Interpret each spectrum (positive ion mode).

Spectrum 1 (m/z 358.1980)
(70.0648 100) <C4H8N+>
(245.1132 54) <C10H17N2O5+>
(86.0961 12) <C5H12N+>
(183.1489 8) <C10H19N2O+>
(211.1440 4) <C11H19N2O2+>
(148.0603 3)
(98.0597 2)
(239.9820 2)
(84.0805 2)
(130.0502 1)
Assignment: Tentatively Ile-Pro-Glu, CCC(C)C(N)C(=O)N1CCCC1C(=O)NC(CCC(=O)O)C(=O)O or a related isomer (C16H27N3O6, [M+H]+). Retention time: 2.2 min.
Ranked candidates for C16H27N3O6 [M+H]+: Ile-Pro-Glu, CCC(C)C(N)C(=O)N1CCCC1C(=O)NC(CCC(=O)O)C(=O)O 0.13 | Leu-Pro-Glu, CC(C)CC(N)C(=O)N1CCCC1C(=O)NC(CCC(=O)O)C(=O)O 0.10 | other 0.77

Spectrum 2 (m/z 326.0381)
(233.0370 100)
(261.0318 50) <C10H7N5O2S+•>
(246.0447 43) <C10H8N5OS+ (loss of CH4O2S)>
(308.0274 40) <C11H10N5O2S2+ (loss of H2O)>
(326.0378 34) <C11H12N5O3S2+ precursor>
(232.0293 27) <C9H6N5OS+ (loss of C2H6O2S)>
(260.0240 26) <C10H6N5O2S+ (loss of CH6OS)>
(279.9963 18) <C9H6N5O2S2+ (loss of C2H6O)>
(70.0652 14) <C4H8N+>
(295.0196 12) <C10H9N5O2S2+•>
Assignment: Likely Urothion, CSc1c(C(O)CO)sc2nc3nc(N)[nH]c(=O)c3nc12 (C11H11N5O3S2, [M+H]+). Class: Pteridines and derivatives. Retention time: 2.3 min.
Ranked candidates for C11H11N5O3S2 [M+H]+: Urothion, CSc1c(C(O)CO)sc2nc3nc(N)[nH]c(=O)c3nc12 0.76 | other 0.24

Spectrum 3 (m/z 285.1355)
(110.0713 100) <C5H8N3+>
(120.0808 24) <C8H10N+>
(212.1185 13) <C13H14N3+ (loss of C2H3NO2)>
(285.1351 11) <C15H17N4O2+ precursor>
(82.0526 10)
(83.0604 8) <C4H7N2+>
(166.0613 6) <C7H8N3O2+>
(257.1397 3)
(95.0604 3)
(81.0448 2)
Assignment: [M+H]+ of C15H16N4O2; probably CYCLO(-HIS-PHE), O=C1NC(Cc2cnc[nH]2)C(=O)NC1Cc1ccccc1 or a near isomer. Retention time: 2.3 min.
Ranked candidates: CYCLO(-HIS-PHE), O=C1NC(Cc2cnc[nH]2)C(=O)NC1Cc1ccccc1 as [M+H]+ 0.71 | Phe-his, NC(Cc1ccccc1)C(=O)NC(Cc1cnc[nH]1)C(=O)O as [M+H-H2O]+ 0.09 | other 0.20

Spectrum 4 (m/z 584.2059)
(325.1010 100)
(147.0588 34) <C5H11N2OS+>
(231.0440 22)
(454.1443 11)
(149.0740 11) <C5H13N2OS+>
(177.0327 10)
(288.0640 8)
(293.1002 6)
(325.1412 6) <C16H25N2OS2+>
(118.0315 6) <C4H8NOS+>
Assignment: Tentative composition C21H38N5O10S2+. Retention time: 2.3 min.

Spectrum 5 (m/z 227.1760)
(86.0964 100) <C5H12N+>
(84.0808 77) <C5H10N+>
(86.0600 66) <C4H8NO+>
(68.0494 46) <C4H6N+>
(58.0652 45) <C3H8N+>
(81.0698 36) <C6H9+>
(69.0699 32) <C5H9+>
(70.0652 31) <C4H8N+>
(67.0542 30) <C5H7+>
(55.0542 27) <C4H7+>
Assignment: Likely formula C12H22N2O2 ([M+H]+, ion C12H23N2O2+). Retention time: 2.4 min.
Ranked candidates for C12H22N2O2 [M+H]+: Cyclo(L-leucyl-leucyl), CC(C)CC1NC(=O)C(CC(C)C)NC1=O 0.28 | Cyclo-(Leu-Ile), CCC(C)C1N=C(O)C(CC(C)C)N=C1O 0.04 | other 0.68

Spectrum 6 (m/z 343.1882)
(130.0653 100) <C9H8N+>
(155.0816 84) <C7H11N2O2+>
(284.1407 57) <C16H18N3O2+ (loss of CH5N3)>
(153.0660 46) <C7H9N2O2+>
(343.1891 28) <C17H23N6O2+ precursor>
(132.0807 27) <C9H10N+>
(170.0604 23) <C11H8NO+>
(70.0650 14) <C4H8N+>
(115.0867 11) <C5H11N2O+>
(60.0555 9)
Assignment: Tentatively NC(N)=NCCCC1NC(=O)C(Cc2c[nH]c3ccccc23)NC1=O or a related isomer (C17H22N6O2, [M+H]+). Class: Indoles and derivatives. Retention time: 2.4 min.
Ranked candidates for C17H22N6O2 [M+H]+: NC(N)=NCCCC1NC(=O)C(Cc2c[nH]c3ccccc23)NC1=O 0.61 | other 0.39

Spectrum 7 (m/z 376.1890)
(70.0651 100) <C4H8N+>
(233.1287 47) <C13H17N2O2+>
(136.0758 22) <C8H10NO+>
(116.0706 19) <C5H10NO2+>
(261.1237 8) <C14H17N2O3+>
(279.1343 4)
(239.1395 1)
(229.1550 1)
Assignment: Tentatively Pro-Tyr-Pro, O=C(NC(Cc1ccc(O)cc1)C(=O)N1CCCC1C(=O)O)C1CCCN1 or a related isomer (C19H25N3O5, [M+H]+). Retention time: 2.4 min.
Ranked candidates for C19H25N3O5 [M+H]+: Pro-Tyr-Pro, O=C(NC(Cc1ccc(O)cc1)C(=O)N1CCCC1C(=O)O)C1CCCN1 0.68 | Tyr-Pro-Pro, NC(Cc1ccc(O)cc1)C(=O)N1CCCC1C(=O)N1CCCC1C(=O)O 0.03 | other 0.29

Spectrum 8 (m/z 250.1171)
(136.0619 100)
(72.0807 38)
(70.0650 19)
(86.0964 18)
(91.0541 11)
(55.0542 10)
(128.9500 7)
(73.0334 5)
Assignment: Ion formula C10H17N3NaO3+; adduct and structure open. This ion alone may not settle the call. Retention time: 2.4 min.

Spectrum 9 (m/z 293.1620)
(219.1607 100) <C12H19N4+ (loss of C2H2O3)>
(136.0756 65) <C8H10NO+>
(83.0603 57) <C4H7N2+>
(139.1229 40) <C8H15N2+>
(84.0443 40) <C4H6NO+>
(137.1073 35) <C8H13N2+>
(95.0603 31) <C5H7N2+>
(247.1557 26) <C13H19N4O+ (loss of CH2O2)>
(134.0712 24) <C7H8N3+>
(136.0870 20) <C7H10N3+>
Assignment: Tentative composition C14H21N4O3+. This scan alone may not settle the call. Retention time: 2.4 min.

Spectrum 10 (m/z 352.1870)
(136.0758 100) <C8H10NO+>
(86.0963 32) <C5H12N+>
(249.1606 16) <C14H21N2O2+>
(189.1238 5) <C8H17N2O3+>
(119.0489 4) <C8H7O+>
(120.0808 4)
(84.0806 3)
(91.0541 2)
(147.0437 2)
(72.0806 2)
Assignment: Tentatively Tyr-Leu-Gly, CC(C)CC(NC(=O)C(N)Cc1ccc(O)cc1)C(=O)NCC(=O)O or a related isomer (C17H25N3O5, [M+H]+). Retention time: 2.5 min.
Ranked candidates for C17H25N3O5 [M+H]+: Tyr-Leu-Gly, CC(C)CC(NC(=O)C(N)Cc1ccc(O)cc1)C(=O)NCC(=O)O 0.40 | Tyr-Ile-Gly, CCC(C)C(NC(=O)C(N)Cc1ccc(O)cc1)C(=O)NCC(=O)O 0.11 | other 0.49

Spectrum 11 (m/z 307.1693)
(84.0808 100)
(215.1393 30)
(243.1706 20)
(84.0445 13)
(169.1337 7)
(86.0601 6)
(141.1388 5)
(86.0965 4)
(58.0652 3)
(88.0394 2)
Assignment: Ranked ion formulas (unconfirmed): C13H27N2O4S+ 0.85. Top candidate: [M+H]+ of C13H26N2O4S. Assuming C13H27N2O4S+: assigned ions: 243.1706 C12H23N2O3+, 215.1393 C10H19N2O3+, 169.1337 C9H17N2O+, 141.1388 C8H17N2+, 86.0965 C5H12N+, 86.0601 C4H8NO+, 84.0808 C5H10N+, 84.0445 C4H6NO+. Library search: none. Retention time: 2.5 min.

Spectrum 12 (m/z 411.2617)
(213.1236 100) <C10H17N2O3+>
(70.0649 48) <C4H8N+>
(116.0703 16) <C5H10NO2+>
(72.0805 10) <C4H10N+>
(171.1491 7) <C9H19N2O+>
(199.1447 1)
Assignment: [M+H]+ of C20H34N4O5; probably CC(C)C(N)C(=O)NC(C(=O)N1CCCC1C(=O)N1CCCC1C(=O)O)C(C)C or a near isomer. Retention time: 2.5 min.
Ranked candidates for C20H34N4O5 [M+H]+: CC(C)C(N)C(=O)NC(C(=O)N1CCCC1C(=O)N1CCCC1C(=O)O)C(C)C 0.76 | other 0.24

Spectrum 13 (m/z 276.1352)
(120.0808 100) <C8H10N+>
(84.0443 25) <C4H6NO+>
(159.0919 11) <C10H11N2+>
(231.1138 11) <C13H15N2O2+ (loss of CH3NO)>
(144.0809 7) <C10H10N+>
(186.0918 5) <C12H12NO+ (loss of C2H6N2O2)>
(91.0542 5) <C7H7+>
(132.0809 4) <C9H10N+>
(259.1088 4)
(130.0653 4)
Assignment: Tentatively tryptophylalanine, CC(NC(=O)C(N)Cc1c[nH]c2ccccc12)C(=O)O or a related isomer (C14H17N3O3, [M+H]+). This scan alone may not settle the call. Retention time: 2.6 min.
Ranked candidates for C14H17N3O3 [M+H]+: tryptophylalanine, CC(NC(=O)C(N)Cc1c[nH]c2ccccc12)C(=O)O 0.56 | Alanyl-tryptophan, CC(N)C(=O)NC(Cc1c[nH]c2ccccc12)C(=O)O 0.03 | other 0.41

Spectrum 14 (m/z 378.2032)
(136.0759 100) <C8H10NO+>
(116.0707 81) <C5H10NO2+>
(235.1451 38) <C13H19N2O2+>
(70.0651 28) <C4H8N+>
(72.0807 28) <C4H10N+>
(263.1394 3)
(119.0489 2)
(169.1329 2)
(190.1236 2)
(228.0912 2)
Assignment: Tentatively Tyr-Val-Pro, CC(C)C(NC(=O)C(N)Cc1ccc(O)cc1)C(=O)N1CCCC1C(=O)O or a related isomer (C19H27N3O5, [M+H]+). Retention time: 2.6 min.
Ranked candidates for C19H27N3O5 [M+H]+: Val-Tyr-Pro, CC(C)C(N)C(=O)NC(Cc1ccc(O)cc1)C(=O)N1CCCC1C(=O)O 0.27 | Tyr-Val-Pro, CC(C)C(NC(=O)C(N)Cc1ccc(O)cc1)C(=O)N1CCCC1C(=O)O 0.20 | other 0.53

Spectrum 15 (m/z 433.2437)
(433.2426 100) <C20H34N4NaO5+ precursor>
(336.1895 86) <C15H27N3NaO4+ (loss of C5H7NO)>
(138.0522 51) <C5H9NNaO2+>
(239.1365 40) <C10H20N2NaO3+>
(235.1052 26) <C10H16N2NaO3+>
(72.0805 8) <C4H10N+>
(70.0648 7) <C4H8N+>
(318.1786 3)
(150.0526 3)
(197.1284 3)
Assignment: Tentatively CC(C)C(N)C(=O)NC(C(=O)N1CCCC1C(=O)N1CCCC1C(=O)O)C(C)C or a related isomer (C20H34N4O5, [M+Na]+). Retention time: 2.6 min.
Ranked candidates for C20H34N4O5 [M+Na]+: CC(C)C(N)C(=O)NC(C(=O)N1CCCC1C(=O)N1CCCC1C(=O)O)C(C)C 0.66 | other 0.34

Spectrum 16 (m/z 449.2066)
(104.0535 100) <C4H10NS+>
(185.0936 80)
(116.0714 79) <C5H10NO2+>
(247.1135 54)
(203.1042 25)
(175.1093 23)
(157.0984 22)
(316.1360 21) <C16H20N4OS+•>
(110.0718 20) <C5H8N3+>
(130.0874 20)
Assignment: Tentatively CSCCC(NC(=O)C(NC(=O)C(N)C(C)O)C(C)O)C(=O)N1CCCC1C(=O)O or a related isomer (C18H32N4O7S, [M+H]+). Retention time: 2.6 min.
Ranked candidates for C18H32N4O7S [M+H]+: CSCCC(NC(=O)C(NC(=O)C(N)C(C)O)C(C)O)C(=O)N1CCCC1C(=O)O 0.54 | other 0.46

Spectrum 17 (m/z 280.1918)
(91.0541 100) <C7H7+>
(127.0753 60) <C7H11O2+>
(85.0283 13) <C4H5O2+>
(70.0651 12) <C4H8N+>
(280.1922 11) <C16H26NO3+ precursor>
(136.1120 10) <C9H14N+>
(81.0698 9) <C6H9+>
(58.0651 7) <C3H8N+>
(130.0653 7) <C9H8N+>
(188.1284 6) <C9H18NO3+ (loss of C7H8)>
Assignment: Tentative composition C16H26NO3+. Retention time: 2.7 min.

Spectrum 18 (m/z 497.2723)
(230.1138 100) <C9H16N3O4+>
(70.0652 34) <C4H8N+>
(127.0866 19) <C6H11N2O+>
(155.0815 12) <C7H11N2O2+>
(213.0872 8) <C9H13N2O4+>
(86.0964 5) <C5H12N+>
(133.0608 5) <C4H9N2O3+>
(268.1660 2)
(240.1708 2)
(250.1549 1)
Assignment: Tentatively CCC(C)C(NC(=O)C1CCCN1C(=O)CN)C(=O)N1CCCC1C(=O)NC(CC(N)=O)C(=O)O or a related isomer (C22H36N6O7, [M+H]+). Class: Polypeptides. Retention time: 2.7 min.
Ranked candidates for C22H36N6O7 [M+H]+: CCC(C)C(NC(=O)C1CCCN1C(=O)CN)C(=O)N1CCCC1C(=O)NC(CC(N)=O)C(=O)O 0.20 | CC(C)CC(NC(=O)C1CCCN1C(=O)CN)C(=O)N1CCCC1C(=O)NC(CC(N)=O)C(=O)O (in silico) 0.06 | other 0.74

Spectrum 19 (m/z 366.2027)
(136.0758 100) <C8H10NO+>
(86.0963 34) <C5H12N+>
(249.1605 23) <C14H21N2O2+>
(120.0806 10) <C8H10N+>
(110.0711 9) <C5H8N3+>
(72.0810 5) <C4H10N+>
(203.1391 4) <C9H19N2O3+>
(70.0649 4)
(156.0767 3)
(81.8979 3)
Assignment: Tentatively Tyr-Leu-Ala, CC(C)CC(NC(=O)C(N)Cc1ccc(O)cc1)C(=O)NC(C)C(=O)O or a related isomer (C18H27N3O5, [M+H]+). Retention time: 2.7 min.
Ranked candidates for C18H27N3O5 [M+H]+: Tyr-Leu-Ala, CC(C)CC(NC(=O)C(N)Cc1ccc(O)cc1)C(=O)NC(C)C(=O)O 0.08 | Tyr-Ile-Ala, CCC(C)C(NC(=O)C(N)Cc1ccc(O)cc1)C(=O)NC(C)C(=O)O 0.03 | other 0.89

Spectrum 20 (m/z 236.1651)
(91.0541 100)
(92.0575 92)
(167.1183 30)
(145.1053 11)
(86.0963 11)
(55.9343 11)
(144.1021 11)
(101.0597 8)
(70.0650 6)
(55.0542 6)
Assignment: Ion formula C14H22NO2+; adduct and structure open. Some main peaks are unassigned, so the spectrum may be mixed. Retention time: 2.7 min.

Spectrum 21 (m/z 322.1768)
(120.0808 100) <C8H10N+>
(72.0807 55) <C4H10N+>
(219.1494 11) <C13H19N2O+>
(70.0649 9) <C4H8N+>
(223.1084 7) <C11H15N2O3+ (loss of C5H9NO)>
(275.2602 3)
Assignment: [M+H]+ of C16H23N3O4; probably Val-Phe-Gly, CC(C)C(N)C(=O)NC(Cc1ccccc1)C(=O)NCC(=O)O or a near isomer. Retention time: 2.7 min.
Ranked candidates for C16H23N3O4 [M+H]+: Val-Phe-Gly, CC(C)C(N)C(=O)NC(Cc1ccccc1)C(=O)NCC(=O)O 0.73 | other 0.27

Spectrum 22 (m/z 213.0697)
(70.0650 100) <C4H8N+>
(88.0215 36) <C3H6NS+>
(86.0963 24)
(72.0807 13) <C4H10N+>
(98.0600 8) <C5H8NO+>
(69.0698 7) <C5H9+>
(213.0701 5) <C9H13N2O2S+ precursor>
(81.0699 4) <C6H9+>
(55.0542 4) <C4H7+>
(97.0648 4) <C6H9O+>
Assignment: Likely formula C9H12N2O2S ([M+H]+, ion C9H13N2O2S+). Retention time: 2.7 min.
Ranked candidates: 5-thia-1,7-diazatricyclo[7.3.0.03,7]dodecane-2,8-dione, O=C1C2CSCN2C(=O)C2CCCN12 as [M+H]+ 0.45 | C=CCC1N=C(O)C2CSCN2C1=O as [M+H]+ (in silico) 0.04 | O=C(O)C1CCCN1C(=O)C1CSCN1 as [M+H-H2O]+ 0.04 | other 0.47

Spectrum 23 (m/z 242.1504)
(86.0969 100) <C5H12N+>
(112.1128 49) <C7H14N+>
(84.0448 49) <C4H6NO+>
(70.0655 34) <C4H8N+>
(197.1303 16)
(95.0861 16) <C7H11+>
(55.0545 11) <C4H7+>
(58.0654 9) <C3H8N+>
(72.0811 8) <C4H10N+>
(143.1188 7) <C7H15N2O+ (loss of C4H5NO2)>
Assignment: Likely formula C11H19N3O3 ([M+H]+, ion C11H20N3O3+). Class: Carboxylic acids and derivatives. Retention time: 2.8 min.
Ranked candidates for C11H19N3O3 [M+H]+: CC(C)CC1NC(=O)C(CCC(N)=O)NC1=O 0.28 | CC(C)CC1NC(=O)CNC(=O)C(C)NC1=O (in silico) 0.03 | other 0.69

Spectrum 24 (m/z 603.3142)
(244.1294 100) <C10H18N3O4+>
(147.0763 15) <C5H11N2O3+>
(169.1334 15) <C9H17N2O+>
(197.1284 12) <C10H17N2O2+>
(136.0755 11) <C8H10NO+>
(603.3144 11) <C29H43N6O8+ precursor>
(407.1945 8)
(227.1029 7) <C10H15N2O4+>
(233.1285 7) <C13H17N2O2+>
(360.1916 5) <C19H26N3O4+>
Assignment: [M+H]+ of C29H42N6O8; probably CC(C)C(N)C(=O)N1CCCC1C(=O)NC(Cc1ccc(O)cc1)C(=O)N1CCCC1C(=O)NC(CCC(N)=O)C(=O)O or a near isomer. Retention time: 2.8 min.
Ranked candidates for C29H42N6O8 [M+H]+: CC(C)C(N)C(=O)N1CCCC1C(=O)NC(Cc1ccc(O)cc1)C(=O)N1CCCC1C(=O)NC(CCC(N)=O)C(=O)O 0.78 | other 0.22

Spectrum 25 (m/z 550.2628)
(110.0713 100) <C5H8N3+>
(227.1145 39) <C9H15N4O3+>
(304.1054 34)
(322.1159 29)
(235.0833 26) <C10H11N4O3+>
(417.1904 20)
(532.2538 19) <C24H34N7O7+ (loss of H2O)>
(435.2004 16)
(443.2052 11)
(209.1040 10) <C9H13N4O2+>
Assignment: Likely formula C24H35N7O8 ([M+H]+, ion C24H36N7O8+). This scan alone may not settle the call. Retention time: 2.8 min.

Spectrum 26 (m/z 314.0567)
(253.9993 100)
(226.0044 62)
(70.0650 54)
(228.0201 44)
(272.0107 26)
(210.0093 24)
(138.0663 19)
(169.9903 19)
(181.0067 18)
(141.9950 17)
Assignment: By mass alone: 138.0663 C6H8N3O+, 70.0650 C4H8N+. Possible markers: 70.0650 (proline immonium). Ranked ion formulas (unconfirmed): C10H12N5O5S+ 0.18. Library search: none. Retention time: 2.8 min.

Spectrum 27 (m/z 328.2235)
(86.0963 100) <C5H12N+>
(116.0706 91) <C5H10NO2+>
(70.0650 35) <C4H8N+>
(72.0807 35) <C4H10N+>
(185.1653 35) <C10H21N2O+>
(69.0698 7) <C5H9+>
(213.1604 5) <C11H21N2O2+>
(215.1391 2)
(305.0356 2)
(128.1076 2)
Assignment: Tentatively Leu-Val-Pro, CC(C)CC(N)C(=O)NC(C(=O)N1CCCC1C(=O)O)C(C)C or a related isomer (C16H29N3O4, [M+H]+). Retention time: 2.8 min.
Ranked candidates for C16H29N3O4 [M+H]+: Ile-Val-Pro, CCC(C)C(N)C(=O)NC(C(=O)N1CCCC1C(=O)O)C(C)C 0.10 | Val-Ile-Pro, CCC(C)C(NC(=O)C(N)C(C)C)C(=O)N1CCCC1C(=O)O 0.08 | Leu-Val-Pro, CC(C)CC(N)C(=O)NC(C(=O)N1CCCC1C(=O)O)C(C)C 0.06 | Val-Leu-Pro, CC(C)CC(NC(=O)C(N)C(C)C)C(=O)N1CCCC1C(=O)O 0.04 | other 0.72

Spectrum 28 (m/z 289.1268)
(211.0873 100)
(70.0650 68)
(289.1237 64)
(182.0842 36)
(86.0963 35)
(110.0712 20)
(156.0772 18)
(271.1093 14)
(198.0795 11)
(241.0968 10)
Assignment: By mass alone: 110.0712 C5H8N3+, 86.0963 C5H12N+, 70.0650 C4H8N+. Possible markers: 110.0712 (histidine immonium), 86.0963 (leucine or isoleucine immonium), 70.0650 (proline immonium). No formula scored well. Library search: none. Retention time: 2.9 min.

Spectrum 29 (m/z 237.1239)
(167.1180 100) <C9H15N2O+ (loss of C3H2O2)>
(118.0319 65)
(166.1100 55) <C9H14N2O+•>
(149.1073 33) <C9H13N2+ (loss of C3H4O3)>
(237.1241 26) <C12H17N2O3+ precursor>
(120.0806 25) <C8H10N+>
(55.9342 25)
(139.0389 13) <C7H7O3+ (loss of C5H10N2)>
(70.0648 13) <C4H8N+>
(84.0807 13) <C5H10N+>
Assignment: Tentative composition C12H17N2O3+. Retention time: 2.9 min.

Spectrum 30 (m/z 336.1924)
(120.0808 100) <C8H10N+>
(72.0807 50) <C4H10N+>
(219.1500 14) <C13H19N2O+>
(138.0664 8) <C6H8N3O+>
(237.1250 4)
(70.0650 4) <C4H8N+>
(74.8752 2)
(186.1691 2)
(157.1413 1)
(327.2428 1)
Assignment: Likely formula C17H25N3O4 ([M+H]+, ion C17H26N3O4+). Retention time: 2.9 min.
Ranked candidates for C17H25N3O4 [M+H]+: Phe-Val-Ala, CC(NC(=O)C(NC(=O)C(N)Cc1ccccc1)C(C)C)C(=O)O 0.30 | Val-Phe-Ala, CC(NC(=O)C(Cc1ccccc1)NC(=O)C(N)C(C)C)C(=O)O 0.09 | Val-Ala-Phe, CC(NC(=O)C(N)C(C)C)C(=O)NC(Cc1ccccc1)C(=O)O 0.04 | other 0.57

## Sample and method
Species: Burkholderia
Instrument: Orbitrap ID-X
Extract: butanol
Method: Orbitrap ID-X LC-MS/MS
Medium: M20
Title: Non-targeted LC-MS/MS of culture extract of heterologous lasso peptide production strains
Tags: Lasso Peptides, Heterologous Production, Natural Products
MassIVE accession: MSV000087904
